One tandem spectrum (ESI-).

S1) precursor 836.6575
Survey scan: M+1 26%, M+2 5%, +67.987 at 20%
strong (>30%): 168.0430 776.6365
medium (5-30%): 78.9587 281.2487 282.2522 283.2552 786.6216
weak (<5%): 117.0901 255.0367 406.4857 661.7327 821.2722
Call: A weak lead: SM 39:0;O3, C44H91N2O7P, [M+HCOO]-. What was isolated is the M+1 isotope of that ion. Confidence 0.77. Retention time: 781 s. CE 30.

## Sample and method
Organism: Helicoverpa armigera
Mass spectrometer: Thermo Fusion Tribrid Orbitrap
Sample metadata: medium: artificial diet; time: late response (48 h); treatment: artificial diet (control); method: negative mode; material: whole larvae; chromatography: Reversed phase; ACQUITY UPLC HSS T3 (100 x 2.1mm,1.8um)
Project: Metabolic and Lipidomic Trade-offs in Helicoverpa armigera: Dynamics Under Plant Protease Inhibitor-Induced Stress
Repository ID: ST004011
